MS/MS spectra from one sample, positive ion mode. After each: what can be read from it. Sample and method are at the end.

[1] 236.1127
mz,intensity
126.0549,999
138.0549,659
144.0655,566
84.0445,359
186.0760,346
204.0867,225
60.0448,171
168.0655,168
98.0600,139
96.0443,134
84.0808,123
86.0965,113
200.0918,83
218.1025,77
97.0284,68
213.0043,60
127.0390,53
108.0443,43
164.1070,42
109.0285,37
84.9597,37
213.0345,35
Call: Likely Methyl 2-acetamido-2-deoxy-glucopyranoside, COC1OC(CO)C(O)C(O)C1NC(C)=O or a close isomer (C9H17NO6, [M+H]+). Class: Organooxygen compounds. Eluted at 18 s.
Chance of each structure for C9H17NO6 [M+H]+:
Methyl 2-acetamido-2-deoxy-glucopyranoside, COC1OC(CO)C(O)C(O)C1NC(C)=O 0.29
COC1OC(CO)C(O)C(NC(C)=O)C1O 0.04
COC1OC(C(O)CO)C(O)C1NC(C)=O 0.03
other 0.64
Assigned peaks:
218.1025: C9H16NO5+ (H2O lost)
204.0867: C8H14NO5+ (CH4O lost)
200.0918: C9H14NO4+ (2 H2O lost)
186.0760: C8H12NO4+ (CH6O2 lost)
168.0655: C8H10NO3+ (CH8O3 lost)
144.0655: C6H10NO3+ (C3H8O3 lost)
138.0549: C7H8NO2+ (C2H10O4 lost)
127.0390: C6H7O3+
126.0549: C6H8NO2+
108.0443: C6H6NO+
98.0600: C5H8NO+
97.0284: C5H5O2+
96.0443: C5H6NO+
86.0965: C5H12N+
84.0808: C5H10N+
84.0445: C4H6NO+
60.0448: C2H6NO+

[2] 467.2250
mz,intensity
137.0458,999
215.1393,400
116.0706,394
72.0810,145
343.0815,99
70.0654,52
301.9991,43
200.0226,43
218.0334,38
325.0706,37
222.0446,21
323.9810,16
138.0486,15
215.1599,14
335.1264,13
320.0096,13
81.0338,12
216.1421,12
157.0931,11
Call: By mass alone: 137.0458 C5H5N4O+, 116.0706 C5H10NO2+, 72.0810 C4H10N+, 70.0654 C4H8N+. Formula: undetermined. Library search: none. Eluted at 26 s.

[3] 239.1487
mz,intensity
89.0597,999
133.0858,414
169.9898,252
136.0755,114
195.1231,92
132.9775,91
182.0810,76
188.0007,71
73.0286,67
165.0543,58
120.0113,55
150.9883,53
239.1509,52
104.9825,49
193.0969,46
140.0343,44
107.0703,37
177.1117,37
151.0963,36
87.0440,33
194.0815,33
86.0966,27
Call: [M+H]+ of C10H22O6, probably pentaethylene glycol, OCCOCCOCCOCCOCCO. Class: Organooxygen compounds. Eluted at 25 s.
Chance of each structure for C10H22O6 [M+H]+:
pentaethylene glycol, OCCOCCOCCOCCOCCO 0.75
other 0.25
Assigned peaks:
239.1509: C10H23O6+ (precursor)
195.1231: C8H19O5+ (C2H4O lost)
133.0858: C6H13O3+
89.0597: C4H9O2+
73.0286: C3H5O2+

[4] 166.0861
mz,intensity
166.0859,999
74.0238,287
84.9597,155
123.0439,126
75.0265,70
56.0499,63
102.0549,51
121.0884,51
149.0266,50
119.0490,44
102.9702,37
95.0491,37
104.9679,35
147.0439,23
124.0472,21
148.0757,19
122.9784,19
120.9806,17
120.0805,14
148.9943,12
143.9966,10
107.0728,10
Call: [M+H]+ of C9H11NO2; best candidate, uncertain: Phenylalanine, NC(Cc1ccccc1)C(=O)O. Eluted at 20 s.
Chance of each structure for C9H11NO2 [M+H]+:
Phenylalanine, NC(Cc1ccccc1)C(=O)O 0.68
other 0.32
Assigned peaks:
166.0859: C9H12NO2+ (precursor)
148.0757: C9H10NO+ (H2O lost)
123.0439: C7H7O2+ (C2H5N lost)
121.0884: C8H11N+•
120.0805: C8H10N+ (CH2O2 lost)
119.0490: C8H7O+ (CH5NO lost)
102.0549: C4H8NO2+ (C5H4 lost)
95.0491: C6H7O+ (C3H5NO lost)
74.0238: C2H4NO2+ (C7H8 lost)
56.0499: C3H6N+

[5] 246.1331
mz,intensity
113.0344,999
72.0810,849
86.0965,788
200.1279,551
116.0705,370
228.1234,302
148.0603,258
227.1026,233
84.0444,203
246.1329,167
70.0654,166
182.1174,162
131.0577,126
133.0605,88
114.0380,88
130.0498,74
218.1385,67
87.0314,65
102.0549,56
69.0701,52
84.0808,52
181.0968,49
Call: Best ion formula, uncertain: C11H20NO5+. Class: Carboxylic acids and derivatives. Eluted at 20 s.
Assigned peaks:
246.1329: C11H20NO5+ (precursor)
228.1234: C11H18NO4+ (H2O lost)
218.1385: C10H20NO4+ (CO lost)
200.1279: C10H18NO3+ (CH2O2 lost)
182.1174: C10H16NO2+ (CH2O2 + H2O lost)
148.0603: C5H10NO4+ (C6H10O lost)
130.0498: C5H8NO3+
116.0705: C5H10NO2+
102.0549: C4H8NO2+
86.0965: C5H12N+
84.0808: C5H10N+
84.0444: C4H6NO+
72.0810: C4H10N+
70.0654: C4H8N+
69.0701: C5H9+

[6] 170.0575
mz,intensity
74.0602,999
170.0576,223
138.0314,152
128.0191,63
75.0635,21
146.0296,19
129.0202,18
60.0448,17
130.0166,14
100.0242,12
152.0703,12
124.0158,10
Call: C4H13NO4P+; most likely C4H12NO4P as [M+H]+. No structure assigned. This scan alone may not settle the call. Eluted at 19 s.
Chance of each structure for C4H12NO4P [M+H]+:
2-(1-hydroxyethylamino)ethylphosphonic acid, CC(O)NCCP(=O)(O)O 0.07
2-(2-hydroxyethylamino)ethylphosphonic acid, O=P(O)(O)CCNCCO 0.04
[(3R)-3-amino-2-hydroxybutyl]phosphonic acid, CC(N)C(O)CP(=O)(O)O 0.03
other 0.86
Assigned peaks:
170.0576: C4H13NO4P+ (precursor)
138.0314: C3H9NO3P+ (CH4O lost)
74.0602: C3H8NO+ (CH5O3P lost)

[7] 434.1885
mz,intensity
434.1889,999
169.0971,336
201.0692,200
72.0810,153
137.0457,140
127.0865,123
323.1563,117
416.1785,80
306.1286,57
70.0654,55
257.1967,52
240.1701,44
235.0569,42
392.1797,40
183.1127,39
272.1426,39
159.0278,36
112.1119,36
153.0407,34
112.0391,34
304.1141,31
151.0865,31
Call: C17H32N5O4S2+; most likely C17H31N5O4S2 as [M+H]+. No structure assigned. Class: Carboxylic acids and derivatives. Eluted at 25 s.
Assigned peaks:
434.1889: C17H32N5O4S2+ (precursor)
416.1785: C17H30N5O3S2+ (H2O lost)
323.1563: C12H27N4O2S2+
304.1141: C12H22N3O2S2+
272.1426: C12H22N3O2S+
257.1967: C12H25N4O2+
240.1701: C12H22N3O2+
183.1127: C9H15N2O2+
169.0971: C8H13N2O2+
159.0278: C4H5N3O4+•
151.0865: C8H11N2O+
127.0865: C6H11N2O+
112.1119: C7H14N+
112.0391: C5H6NO2+
72.0810: C4H10N+
70.0654: C4H8N+

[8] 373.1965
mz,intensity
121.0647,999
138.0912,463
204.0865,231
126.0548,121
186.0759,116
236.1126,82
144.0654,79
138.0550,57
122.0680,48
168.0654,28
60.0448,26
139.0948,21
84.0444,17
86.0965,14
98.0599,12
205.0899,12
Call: Formula candidates: C17H29N2O7+ (score 0.82, explains 95%). If C17H29N2O7+: fragments: 236.1126 C9H18NO6+, 204.0865 C8H14NO5+, 186.0759 C8H12NO4+, 144.0654 C6H10NO3+, 138.0912 C8H12NO+, 138.0550 C7H8NO2+, 126.0548 C6H8NO2+, 121.0647 C8H9O+. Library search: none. Eluted at 22 s.

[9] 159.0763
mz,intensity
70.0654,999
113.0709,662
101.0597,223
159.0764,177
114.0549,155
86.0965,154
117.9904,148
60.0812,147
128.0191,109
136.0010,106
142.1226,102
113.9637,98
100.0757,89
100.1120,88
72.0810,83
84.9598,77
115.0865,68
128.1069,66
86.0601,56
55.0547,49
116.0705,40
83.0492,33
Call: C6H11N2O3+; most likely C6H10N2O3 as [M+H]+. No structure assigned. Eluted at 18 s.
Assigned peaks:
159.0764: C6H11N2O3+ (precursor)
116.0705: C5H10NO2+ (HNCO lost)
115.0865: C5H11N2O+ (CO2 lost)
114.0549: C5H8NO2+ (CH3NO lost)
113.0709: C5H9N2O+ (CH2O2 lost)
101.0597: C5H9O2+ (CH2N2O lost)
100.0757: C5H10NO+ (CHNO2 lost)
86.0601: C4H8NO+ (C2H3NO2 lost)
72.0810: C4H10N+ (C2HNO3 lost)
70.0654: C4H8N+ (C2H3NO3 lost)
60.0812: C3H10N+ (C3HNO3 lost)
55.0547: C4H7+

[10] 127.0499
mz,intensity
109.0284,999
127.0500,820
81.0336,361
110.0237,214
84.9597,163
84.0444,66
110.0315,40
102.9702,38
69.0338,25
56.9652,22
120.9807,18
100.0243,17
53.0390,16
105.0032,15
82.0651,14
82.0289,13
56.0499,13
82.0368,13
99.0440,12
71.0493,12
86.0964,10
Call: Ion formula C5H7N2O2+; adduct and structure open. This scan alone may not settle the call. Eluted at 24 s.

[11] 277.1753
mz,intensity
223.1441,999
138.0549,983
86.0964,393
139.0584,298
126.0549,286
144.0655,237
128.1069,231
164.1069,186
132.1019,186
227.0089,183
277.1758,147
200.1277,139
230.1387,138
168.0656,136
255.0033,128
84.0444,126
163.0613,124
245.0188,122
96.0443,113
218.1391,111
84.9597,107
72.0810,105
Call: C12H25N2O5+; most likely C12H24N2O5 as [M+H]+. No structure assigned. This scan alone may not settle the call. Eluted at 22 s.
Chance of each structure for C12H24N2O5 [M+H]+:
CC(=O)NCCCCCNCC(=O)C(O)C(O)CO (in silico) 0.12
CC(=O)NCCCCCNCC1(O)OCC(O)C1O (in silico) 0.04
other 0.84
Assigned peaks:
277.1758: C12H25N2O5+ (precursor)
230.1387: C11H20NO4+ (CH5NO lost)
223.1441: C12H19N2O2+ (3 H2O lost)
218.1391: C10H20NO4+ (C2H5NO lost)
200.1277: C10H18NO3+ (C2H7NO2 lost)
164.1069: C10H14NO+
144.0655: C6H10NO3+
138.0549: C7H8NO2+
132.1019: C6H14NO2+
128.1069: C7H14NO+
126.0549: C6H8NO2+
96.0443: C5H6NO+
86.0964: C5H12N+
84.0444: C4H6NO+
72.0810: C4H10N+

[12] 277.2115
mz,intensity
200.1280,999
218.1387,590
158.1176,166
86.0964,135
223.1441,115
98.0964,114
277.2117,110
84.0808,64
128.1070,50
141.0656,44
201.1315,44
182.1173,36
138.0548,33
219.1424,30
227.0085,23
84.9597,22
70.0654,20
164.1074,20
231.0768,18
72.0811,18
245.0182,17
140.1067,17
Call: Best ion formula, uncertain: C13H29N2O4+. Another ion of the same compound would help confirm this. Eluted at 17 s.
Assigned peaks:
277.2117: C13H29N2O4+ (precursor)
218.1387: C10H20NO4+ (C3H9N lost)
200.1280: C10H18NO3+ (C3H11NO lost)
158.1176: C8H16NO2+
141.0656: C6H9N2O2+
128.1070: C7H14NO+
98.0964: C6H12N+
86.0964: C5H12N+
84.0808: C5H10N+

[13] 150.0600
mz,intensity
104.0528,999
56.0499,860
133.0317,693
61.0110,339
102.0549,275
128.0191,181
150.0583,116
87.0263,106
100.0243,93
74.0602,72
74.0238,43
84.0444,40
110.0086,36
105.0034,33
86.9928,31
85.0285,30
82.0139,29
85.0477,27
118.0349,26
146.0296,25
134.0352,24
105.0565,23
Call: C5H12NO2S+; most likely C5H11NO2S as [M+H]+. No structure assigned. Class: Carboxylic acids and derivatives. Eluted at 19 s.
Chance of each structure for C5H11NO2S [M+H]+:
Methionine, CSCCC(N)C(=O)O 0.15
other 0.85
Assigned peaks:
150.0583: C5H12NO2S+ (precursor)
133.0317: C5H9O2S+ (NH3 lost)
104.0528: C4H10NS+ (CH2O2 lost)
102.0549: C4H8NO2+ (CH4S lost)
87.0263: C4H7S+ (CH5NO2 lost)
84.0444: C4H6NO+ (CH6OS lost)
74.0602: C3H8NO+ (C2H4OS lost)
74.0238: C2H4NO2+ (C3H8S lost)
61.0110: C2H5S+ (C3H7NO2 lost)
56.0499: C3H6N+ (C2H6O2S lost)

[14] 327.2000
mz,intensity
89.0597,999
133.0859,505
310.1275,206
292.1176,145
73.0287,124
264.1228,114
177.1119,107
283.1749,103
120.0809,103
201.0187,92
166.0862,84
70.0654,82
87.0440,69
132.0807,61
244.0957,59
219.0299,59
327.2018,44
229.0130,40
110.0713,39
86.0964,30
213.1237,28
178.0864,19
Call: By mass alone: 133.0859 C6H13O3+, 120.0809 C8H10N+, 89.0597 C4H9O2+, 87.0440 C4H7O2+, 73.0287 C3H5O2+, 70.0654 C4H8N+. Often a marker: 133.0859 (polyethylene glycol unit), 89.0597 (polyethylene glycol unit); isomers are possible. Formula candidates: C14H31O8+ (score 0.08, explains 44%). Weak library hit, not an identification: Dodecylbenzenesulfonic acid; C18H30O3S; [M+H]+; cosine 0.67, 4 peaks. Eluted at 26 s.

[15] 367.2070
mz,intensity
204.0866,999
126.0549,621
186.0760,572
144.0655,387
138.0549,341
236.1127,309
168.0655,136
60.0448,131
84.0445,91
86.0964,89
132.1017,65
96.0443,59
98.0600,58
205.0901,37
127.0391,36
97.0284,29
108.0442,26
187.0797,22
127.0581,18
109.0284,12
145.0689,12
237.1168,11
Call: By mass alone: 144.0655 C6H10NO3+, 138.0549 C7H8NO2+, 132.1017 C6H14NO2+, 126.0549 C6H8NO2+, 98.0600 C5H8NO+, 96.0443 C5H6NO+, 86.0964 C5H12N+, 84.0445 C4H6NO+, 60.0448 C2H6NO+. Formula candidates: C15H31N2O8+ (score 0.39, explains 94%). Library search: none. Eluted at 22 s.

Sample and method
Source given for the study: environmental samples
Acquired on: Q Exactive
Preparation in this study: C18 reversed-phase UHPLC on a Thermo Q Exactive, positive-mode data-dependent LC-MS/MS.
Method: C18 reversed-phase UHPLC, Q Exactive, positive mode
Dataset: EMP 500 Metabolomics
MassIVE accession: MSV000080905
